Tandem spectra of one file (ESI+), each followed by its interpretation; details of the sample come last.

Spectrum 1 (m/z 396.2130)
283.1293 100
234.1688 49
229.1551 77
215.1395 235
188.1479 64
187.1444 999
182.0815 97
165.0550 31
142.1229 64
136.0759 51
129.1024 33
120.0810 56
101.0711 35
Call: Likely formula C19H29N3O6 ([M+H]+, ion C19H30N3O6+). Class: Polypeptides. Estimated probability 0.96. Eluted at 116 s.
Structure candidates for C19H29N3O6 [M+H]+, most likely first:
- Thr-Ile-Tyr, CCC(C)C(NC(=O)C(N)C(C)O)C(=O)NC(Cc1ccc(O)cc1)C(=O)O (0.08)
- Thr-Leu-Tyr, CC(C)CC(NC(=O)C(N)C(C)O)C(=O)NC(Cc1ccc(O)cc1)C(=O)O (0.07)
- not listed (0.85)
Peak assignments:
- 120.0810 C8H10N+
- 136.0759 C8H10NO+
- 142.1229 C8H16NO+
- 182.0815 C9H12NO3+
- 187.1444 C9H19N2O2+
- 215.1395 C10H19N2O3+
- 229.1551 C11H21N2O3+
- 283.1293 C13H19N2O5+

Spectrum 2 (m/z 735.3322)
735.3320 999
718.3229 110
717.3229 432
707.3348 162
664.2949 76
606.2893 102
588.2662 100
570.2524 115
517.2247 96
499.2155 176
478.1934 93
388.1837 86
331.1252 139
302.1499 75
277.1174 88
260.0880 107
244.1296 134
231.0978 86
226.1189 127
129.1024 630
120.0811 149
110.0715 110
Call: Precursor loses H2O to 717.3229, C5H7NO3 to 606.2893. By mass alone: 129.1024 C6H13N2O+, 120.0811 C8H10N+, 110.0715 C5H8N3+. No confident formula. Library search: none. Eluted at 116 s.

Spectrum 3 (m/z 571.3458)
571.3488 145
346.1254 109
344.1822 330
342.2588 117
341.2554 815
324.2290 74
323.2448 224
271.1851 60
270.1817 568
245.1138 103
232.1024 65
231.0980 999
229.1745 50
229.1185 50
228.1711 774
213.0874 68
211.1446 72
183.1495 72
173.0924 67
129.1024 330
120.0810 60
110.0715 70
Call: Tentative composition C26H47N6O8+. Estimated probability 0.82. Eluted at 117 s.
Peak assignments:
- 110.0715 C5H8N3+
- 120.0810 C8H10N+
- 129.1024 C6H13N2O+
- 173.0924 C7H13N2O3+
- 183.1495 C10H19N2O+
- 211.1446 C11H19N2O2+
- 213.0874 C9H13N2O4+
- 228.1711 C11H22N3O2+
- 229.1185 C10H17N2O4+
- 231.0980 C9H15N2O5+
- 245.1138 C10H17N2O5+
- 270.1817 C13H24N3O3+
- 323.2448 C17H31N4O2+
- 324.2290 C17H30N3O3+
- 341.2554 C17H33N4O3+
- 344.1822 C15H26N3O6+
- 346.1254 C13H20N3O8+
- 571.3488 C26H47N6O8+ precursor

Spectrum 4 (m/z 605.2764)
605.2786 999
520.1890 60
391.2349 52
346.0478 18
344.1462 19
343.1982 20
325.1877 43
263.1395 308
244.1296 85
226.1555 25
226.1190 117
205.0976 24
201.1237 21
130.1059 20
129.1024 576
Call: By mass alone: 129.1024 C6H13N2O+. Tentative formulas, best first: C36H37N4O5+ (88% of fragment height); C24H41N6O12+ (97% of fragment height). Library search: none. Eluted at 117 s.

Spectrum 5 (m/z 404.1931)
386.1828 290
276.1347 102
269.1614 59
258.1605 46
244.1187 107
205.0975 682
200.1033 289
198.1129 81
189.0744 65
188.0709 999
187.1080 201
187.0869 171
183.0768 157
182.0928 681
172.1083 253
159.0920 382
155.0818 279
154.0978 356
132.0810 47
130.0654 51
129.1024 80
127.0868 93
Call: Tentatively CC(NC(=O)C(N)CCC(N)=O)C(=O)NC(Cc1c[nH]c2ccccc12)C(=O)O or a related isomer (C19H25N5O5, [M+H]+). Class: Polypeptides. Estimated probability 0.65. Eluted at 118 s.
Structure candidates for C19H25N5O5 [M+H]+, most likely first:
- CC(NC(=O)C(N)CCC(N)=O)C(=O)NC(Cc1c[nH]c2ccccc12)C(=O)O (0.65)
- not listed (0.35)
Peak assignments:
- 127.0868 C6H11N2O+
- 129.1024 C6H13N2O+
- 130.0654 C9H8N+
- 132.0810 C9H10N+
- 154.0978 C7H12N3O+
- 155.0818 C7H11N2O2+
- 159.0920 C10H11N2+
- 172.1083 C7H14N3O2+
- 182.0928 C8H12N3O2+
- 183.0768 C8H11N2O3+
- 187.0869 C11H11N2O+
- 187.1080 C8H15N2O3+
- 188.0709 C11H10NO2+
- 198.1129 C10H16NO3+
- 200.1033 C8H14N3O3+
- 205.0975 C11H13N2O2+
- 258.1605 C15H20N3O+
- 269.1614 C12H21N4O3+
- 276.1347 C14H18N3O3+
- 386.1828 C19H24N5O4+ (loss of H2O)

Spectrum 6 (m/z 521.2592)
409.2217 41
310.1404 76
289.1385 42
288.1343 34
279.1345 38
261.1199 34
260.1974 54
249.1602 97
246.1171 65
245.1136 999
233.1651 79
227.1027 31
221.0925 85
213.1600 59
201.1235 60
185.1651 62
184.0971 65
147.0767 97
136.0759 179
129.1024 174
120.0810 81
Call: By mass alone: 147.0767 C5H11N2O3+, 136.0759 C8H10NO+, 129.1024 C6H13N2O+, 120.0810 C8H10N+. No confident formula. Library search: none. Eluted at 120 s.

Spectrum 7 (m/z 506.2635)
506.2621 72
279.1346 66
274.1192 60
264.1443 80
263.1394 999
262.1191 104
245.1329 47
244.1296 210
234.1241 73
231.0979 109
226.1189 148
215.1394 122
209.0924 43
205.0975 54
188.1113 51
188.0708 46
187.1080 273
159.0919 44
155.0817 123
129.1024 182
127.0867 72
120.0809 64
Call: By mass alone: 155.0817 C7H11N2O2+, 129.1024 C6H13N2O+, 127.0867 C6H11N2O+, 120.0809 C8H10N+. No confident formula. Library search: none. Eluted at 121 s.

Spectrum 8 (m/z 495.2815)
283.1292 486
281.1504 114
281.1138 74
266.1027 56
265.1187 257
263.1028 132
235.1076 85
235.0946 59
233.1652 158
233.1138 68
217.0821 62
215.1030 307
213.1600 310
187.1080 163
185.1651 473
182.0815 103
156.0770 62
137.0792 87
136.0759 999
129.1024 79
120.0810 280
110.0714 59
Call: Likely formula C24H38N4O7 ([M+H]+, ion C24H39N4O7+). Estimated probability 0.77. Eluted at 123 s.
Peak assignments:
- 110.0714 C5H8N3+
- 120.0810 C8H10N+
- 129.1024 C6H13N2O+
- 136.0759 C8H10NO+
- 156.0770 C6H10N3O2+
- 182.0815 C9H12NO3+
- 185.1651 C10H21N2O+
- 187.1080 C8H15N2O3+
- 213.1600 C11H21N2O2+
- 215.1030 C9H15N2O4+
- 217.0821 C8H13N2O5+
- 233.1138 C9H17N2O5+
- 233.1652 C14H21N2O+
- 235.1076 C12H15N2O3+
- 263.1028 C13H15N2O4+
- 265.1187 C13H17N2O4+
- 266.1027 C13H16NO5+
- 281.1138 C13H17N2O5+
- 281.1504 C14H21N2O4+
- 283.1292 C13H19N2O5+

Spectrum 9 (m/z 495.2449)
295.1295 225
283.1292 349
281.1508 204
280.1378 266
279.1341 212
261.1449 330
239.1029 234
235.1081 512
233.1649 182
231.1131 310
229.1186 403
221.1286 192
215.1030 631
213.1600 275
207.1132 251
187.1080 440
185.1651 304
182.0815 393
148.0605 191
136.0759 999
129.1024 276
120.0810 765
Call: By mass alone: 148.0605 C5H10NO4+, 136.0759 C8H10NO+, 129.1024 C6H13N2O+, 120.0810 C8H10N+. Tentative formulas, best first: C23H35N4O8+ (100% of fragment height). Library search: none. Eluted at 125 s.

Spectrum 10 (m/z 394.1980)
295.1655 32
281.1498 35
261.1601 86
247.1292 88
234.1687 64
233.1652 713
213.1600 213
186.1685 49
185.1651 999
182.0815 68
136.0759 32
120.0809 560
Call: Tentative composition C19H28N3O6+. Estimated probability 0.55. Eluted at 125 s.
Structure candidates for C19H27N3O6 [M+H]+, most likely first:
- Leu-Phe-Asp, CC(C)CC(N)C(=O)NC(Cc1ccccc1)C(=O)NC(CC(=O)O)C(=O)O (0.37)
- Phe-Ile-Asp, CCC(C)C(NC(=O)C(N)Cc1ccccc1)C(=O)NC(CC(=O)O)C(=O)O (0.04)
- Phe-Leu-Asp, CC(C)CC(NC(=O)C(N)Cc1ccccc1)C(=O)NC(CC(=O)O)C(=O)O (0.04)
- not listed (0.55)
Peak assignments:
- 120.0809 C8H10N+
- 182.0815 C9H12NO3+
- 185.1651 C10H21N2O+
- 213.1600 C11H21N2O2+
- 233.1652 C14H21N2O+
- 247.1292 C10H19N2O5+
- 261.1601 C15H21N2O2+

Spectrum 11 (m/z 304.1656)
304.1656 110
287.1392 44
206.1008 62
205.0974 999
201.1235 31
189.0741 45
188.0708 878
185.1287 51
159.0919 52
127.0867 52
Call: Tentatively Val-trp, CC(C)C(N)C(=O)NC(Cc1c[nH]c2ccccc12)C(=O)O or a related isomer (C16H21N3O3, [M+H]+). Class: Carboxylic acids and derivatives. Estimated probability 0.61. Eluted at 126 s.
Structure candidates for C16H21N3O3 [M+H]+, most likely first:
- Val-trp, CC(C)C(N)C(=O)NC(Cc1c[nH]c2ccccc12)C(=O)O (0.61)
- 2-(2-aminopentanoylamino)-3-(1H-indol-3-yl)propanoic acid, CCCC(N)C(=O)NC(Cc1c[nH]c2ccccc12)C(=O)O (0.05)
- NCCCCC(=O)NC(Cc1c[nH]c2ccccc12)C(=O)O (in silico) (0.03)
- not listed (0.31)
Peak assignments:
- 127.0867 C6H11N2O+
- 159.0919 C10H11N2+
- 185.1287 C9H17N2O2+
- 188.0708 C11H10NO2+
- 205.0974 C11H13N2O2+ (loss of C5H9NO)
- 287.1392 C16H19N2O3+ (loss of NH3)
- 304.1656 C16H22N3O3+ precursor

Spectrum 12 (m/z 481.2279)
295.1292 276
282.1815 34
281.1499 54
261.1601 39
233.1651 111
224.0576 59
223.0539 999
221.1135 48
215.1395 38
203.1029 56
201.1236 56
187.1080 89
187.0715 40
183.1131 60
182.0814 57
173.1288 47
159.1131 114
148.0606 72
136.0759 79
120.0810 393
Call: By mass alone: 159.1131 C7H15N2O2+, 148.0606 C5H10NO4+, 136.0759 C8H10NO+, 120.0810 C8H10N+. No confident formula. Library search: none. Eluted at 126 s.

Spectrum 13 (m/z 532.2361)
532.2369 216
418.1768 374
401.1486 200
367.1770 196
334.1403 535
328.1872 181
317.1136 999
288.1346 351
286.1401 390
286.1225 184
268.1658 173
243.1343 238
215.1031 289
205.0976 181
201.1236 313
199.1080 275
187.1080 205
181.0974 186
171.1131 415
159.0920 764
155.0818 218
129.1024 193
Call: By mass alone: 171.1131 C8H15N2O2+, 159.0920 C10H11N2+, 155.0818 C7H11N2O2+, 129.1024 C6H13N2O+. No confident formula. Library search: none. Eluted at 127 s.

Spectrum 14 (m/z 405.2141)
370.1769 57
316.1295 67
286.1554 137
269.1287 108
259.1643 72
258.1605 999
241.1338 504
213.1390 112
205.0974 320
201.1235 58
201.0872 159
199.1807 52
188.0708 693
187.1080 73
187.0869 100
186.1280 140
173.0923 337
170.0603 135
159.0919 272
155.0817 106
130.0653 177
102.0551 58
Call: Tentatively CC(C)C(NC(=O)C(N)Cc1c[nH]c2ccccc12)C(=O)NC(C(=O)O)C(C)O or a related isomer (C20H28N4O5, [M+H]+). Estimated probability 0.52. Eluted at 129 s.
Structure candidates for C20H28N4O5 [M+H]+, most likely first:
- CC(C)C(NC(=O)C(N)Cc1c[nH]c2ccccc12)C(=O)NC(C(=O)O)C(C)O (0.29)
- not listed (0.71)
Peak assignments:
- 102.0551 C4H8NO2+
- 130.0653 C9H8N+
- 155.0817 C7H11N2O2+
- 159.0919 C10H11N2+
- 170.0603 C11H8NO+
- 173.0923 C7H13N2O3+
- 186.1280 C13H16N+
- 187.0869 C11H11N2O+
- 187.1080 C8H15N2O3+
- 188.0708 C11H10NO2+
- 199.1807 C11H23N2O+
- 201.0872 C8H13N2O4+
- 201.1235 C9H17N2O3+
- 205.0974 C11H13N2O2+
- 213.1390 C14H17N2+
- 241.1338 C15H17N2O+
- 258.1605 C15H20N3O+
- 269.1287 C16H17N2O2+
- 286.1554 C16H20N3O2+
- 316.1295 C16H18N3O4+ (loss of C4H11NO)
- 370.1769 C20H24N3O4+ (loss of H2O + NH3)

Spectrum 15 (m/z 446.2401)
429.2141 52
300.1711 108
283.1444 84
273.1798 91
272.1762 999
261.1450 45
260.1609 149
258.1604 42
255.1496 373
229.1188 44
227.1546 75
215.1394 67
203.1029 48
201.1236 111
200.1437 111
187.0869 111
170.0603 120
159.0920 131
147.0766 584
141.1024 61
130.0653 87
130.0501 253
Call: Tentatively CC(C)CC(NC(=O)C(N)Cc1c[nH]c2ccccc12)C(=O)NC(CCC(N)=O)C(=O)O or a related isomer (C22H31N5O5, [M+H]+). Class: Polypeptides. Estimated probability 0.51. Eluted at 129 s.
Peak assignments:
- 130.0501 C5H8NO3+
- 130.0653 C9H8N+
- 141.1024 C7H13N2O+
- 147.0766 C5H11N2O3+
- 159.0920 C10H11N2+
- 170.0603 C11H8NO+
- 187.0869 C11H11N2O+
- 200.1437 C14H18N+
- 201.1236 C9H17N2O3+
- 203.1029 C8H15N2O4+
- 215.1394 C10H19N2O3+
- 227.1546 C15H19N2+
- 229.1188 C10H17N2O4+
- 255.1496 C16H19N2O+
- 258.1604 C15H20N3O+
- 260.1609 C11H22N3O4+
- 261.1450 C11H21N2O5+
- 272.1762 C16H22N3O+
- 283.1444 C17H19N2O2+
- 300.1711 C17H22N3O2+
- 429.2141 C22H29N4O5+ (loss of NH3)

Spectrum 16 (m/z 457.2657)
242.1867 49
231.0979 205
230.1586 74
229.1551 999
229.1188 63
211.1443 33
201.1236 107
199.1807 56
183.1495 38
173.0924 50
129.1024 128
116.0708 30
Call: Tentative composition C21H37N4O7+. Estimated probability 0.51. Eluted at 129 s.
Peak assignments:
- 129.1024 C6H13N2O+
- 173.0924 C7H13N2O3+
- 199.1807 C11H23N2O+
- 201.1236 C9H17N2O3+
- 229.1188 C10H17N2O4+
- 229.1551 C11H21N2O3+
- 231.0979 C9H15N2O5+
- 242.1867 C12H24N3O2+

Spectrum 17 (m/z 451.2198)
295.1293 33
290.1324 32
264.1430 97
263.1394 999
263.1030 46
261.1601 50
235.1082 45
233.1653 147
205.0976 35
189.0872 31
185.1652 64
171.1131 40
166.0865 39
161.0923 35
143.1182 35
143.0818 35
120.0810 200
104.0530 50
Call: Likely formula C21H30N4O7 ([M+H]+, ion C21H31N4O7+). Estimated probability 0.80. Eluted at 129 s.
Peak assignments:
- 120.0810 C8H10N+
- 171.1131 C8H15N2O2+
- 185.1652 C10H21N2O+
- 233.1653 C14H21N2O+
- 235.1082 C12H15N2O3+
- 261.1601 C15H21N2O2+
- 263.1030 C13H15N2O4+
- 263.1394 C14H19N2O3+

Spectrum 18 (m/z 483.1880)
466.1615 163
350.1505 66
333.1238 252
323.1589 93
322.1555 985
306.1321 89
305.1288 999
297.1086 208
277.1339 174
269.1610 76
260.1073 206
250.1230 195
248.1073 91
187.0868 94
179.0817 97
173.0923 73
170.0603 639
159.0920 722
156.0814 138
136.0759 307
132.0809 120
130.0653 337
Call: Tentatively NC(Cc1c[nH]c2ccccc12)C(=O)NC(Cc1ccc(O)cc1)C(=O)NC(CC(=O)O)C(=O)O or a related isomer (C24H26N4O7, [M+H]+). Class: Polypeptides. Estimated probability 0.53. Eluted at 131 s.
Structure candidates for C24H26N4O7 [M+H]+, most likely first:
- NC(Cc1c[nH]c2ccccc12)C(=O)NC(Cc1ccc(O)cc1)C(=O)NC(CC(=O)O)C(=O)O (0.37)
- not listed (0.63)
Peak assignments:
- 130.0653 C9H8N+
- 132.0809 C9H10N+
- 136.0759 C8H10NO+
- 156.0814 C11H10N+
- 159.0920 C10H11N2+
- 170.0603 C11H8NO+
- 173.0923 C7H13N2O3+
- 179.0817 C9H11N2O2+
- 187.0868 C11H11N2O+
- 248.1073 C17H14NO+
- 250.1230 C17H16NO+
- 260.1073 C18H14NO+
- 269.1610 C12H21N4O3+
- 277.1339 C18H17N2O+
- 297.1086 C13H17N2O6+
- 305.1288 C19H17N2O2+
- 322.1555 C19H20N3O2+
- 333.1238 C20H17N2O3+
- 350.1505 C20H20N3O3+
- 466.1615 C24H24N3O7+ (loss of NH3)

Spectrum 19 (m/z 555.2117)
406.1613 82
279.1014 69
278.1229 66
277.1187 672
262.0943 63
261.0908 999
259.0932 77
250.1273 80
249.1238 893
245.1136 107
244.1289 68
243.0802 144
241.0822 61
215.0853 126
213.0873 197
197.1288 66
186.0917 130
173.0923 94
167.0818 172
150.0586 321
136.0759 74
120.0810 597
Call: Tentative composition C24H35N4O9S+. Estimated probability 0.57. Eluted at 133 s.
Peak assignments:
- 120.0810 C8H10N+
- 136.0759 C8H10NO+
- 150.0586 C5H12NO2S+
- 167.0818 C8H11N2O2+
- 173.0923 C7H13N2O3+
- 186.0917 C12H12NO+
- 197.1288 C10H17N2O2+
- 213.0873 C9H13N2O4+
- 241.0822 C10H13N2O5+
- 244.1289 C10H18N3O4+
- 245.1136 C10H17N2O5+
- 249.1238 C13H17N2O3+
- 259.0932 C10H15N2O6+
- 277.1187 C14H17N2O4+
- 406.1613 C19H24N3O7+

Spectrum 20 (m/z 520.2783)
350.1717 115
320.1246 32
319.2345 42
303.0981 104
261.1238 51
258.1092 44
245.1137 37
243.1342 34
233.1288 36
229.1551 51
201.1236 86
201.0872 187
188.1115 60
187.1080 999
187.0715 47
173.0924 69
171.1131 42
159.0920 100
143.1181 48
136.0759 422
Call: By mass alone: 173.0924 C7H13N2O3+, 159.0920 C10H11N2+, 136.0759 C8H10NO+. No confident formula. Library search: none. Eluted at 136 s.

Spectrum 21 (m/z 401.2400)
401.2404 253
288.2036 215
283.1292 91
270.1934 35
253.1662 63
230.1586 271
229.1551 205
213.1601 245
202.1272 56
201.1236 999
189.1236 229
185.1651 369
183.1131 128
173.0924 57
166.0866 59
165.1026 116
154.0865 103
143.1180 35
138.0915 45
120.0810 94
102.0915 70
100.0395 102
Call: The ion at 201.1236 would be the monomer if this is a proton-bound dimer. By mass alone: 173.0924 C7H13N2O3+, 166.0866 C9H12NO2+, 165.1026 C9H13N2O+, 154.0865 C8H12NO2+, 120.0810 C8H10N+, 102.0915 C5H12NO+, 100.0395 C4H6NO2+. Tentative formulas, best first: C18H33N4O6+ (84% of fragment height). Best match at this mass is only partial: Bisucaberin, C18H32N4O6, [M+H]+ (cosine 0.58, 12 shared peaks). Eluted at 137 s.

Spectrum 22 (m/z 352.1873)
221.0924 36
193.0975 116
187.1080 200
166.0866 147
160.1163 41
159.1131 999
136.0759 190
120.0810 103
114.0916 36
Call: Likely formula C17H25N3O5 ([M+H]+, ion C17H26N3O5+). Class: Polypeptides. Estimated probability 0.97. Eluted at 138 s.
Structure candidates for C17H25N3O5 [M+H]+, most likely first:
- Ser-Val-Phe, CC(C)C(NC(=O)C(N)CO)C(=O)NC(Cc1ccccc1)C(=O)O (0.24)
- Val-Ser-Phe, CC(C)C(N)C(=O)NC(CO)C(=O)NC(Cc1ccccc1)C(=O)O (0.04)
- not listed (0.72)
Peak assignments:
- 120.0810 C8H10N+
- 136.0759 C8H10NO+
- 159.1131 C7H15N2O2+
- 166.0866 C9H12NO2+
- 187.1080 C8H15N2O3+
- 193.0975 C10H13N2O2+

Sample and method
Organism: Streptomyces sp.
MS platform: Q Exactive
Time: 14 days
Material: culture extract
Medium: ISP-2 agar
Method: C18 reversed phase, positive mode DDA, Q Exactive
Extract: methanol
Study: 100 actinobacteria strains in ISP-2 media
